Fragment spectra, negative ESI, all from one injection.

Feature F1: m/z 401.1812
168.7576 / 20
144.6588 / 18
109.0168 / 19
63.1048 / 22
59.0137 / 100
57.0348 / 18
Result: Ion formula probably C19H29O9-. Estimated probability 0.85. The spectrum may be mixed. Elutes at 770 s. CE 30.
Peaks: 57.0348 = C3H5O- | 59.0137 = C2H3O2-

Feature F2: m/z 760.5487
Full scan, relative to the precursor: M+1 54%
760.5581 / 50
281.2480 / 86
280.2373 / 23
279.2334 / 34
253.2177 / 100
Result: Likely formula C40H78NO7P ([M+HCOO]-, ion C41H79NO9P-). Estimated probability 0.72. Elutes at 770 s. CE 30.
Peaks: 253.2177 = C16H29O2- | 279.2334 = C18H31O2- | 281.2480 = C18H33O2- | 760.5581 = C41H79NO9P- (precursor)

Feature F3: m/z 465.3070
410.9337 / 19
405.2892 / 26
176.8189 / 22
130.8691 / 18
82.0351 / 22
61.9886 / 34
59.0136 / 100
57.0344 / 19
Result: Ranked ion formulas (unconfirmed): C24H41N4O5- (58% of fragment height). The spectrum may be mixed. Elutes at 770 s. CE 30.

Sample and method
Organism: Caenorhabditis elegans
Acquired on: Thermo Orbitrap ID-X Tribrid
Preparation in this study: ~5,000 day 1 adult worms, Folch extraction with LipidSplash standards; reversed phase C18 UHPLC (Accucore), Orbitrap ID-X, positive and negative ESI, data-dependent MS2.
Time: day 1 adult
Genotype: osm-8(dr170) mutant
Method: negative mode lipidomics, C18
Material: whole worms (day 1 adults)
Medium: NGM plates with OP50, 51 mM NaCl
Dataset: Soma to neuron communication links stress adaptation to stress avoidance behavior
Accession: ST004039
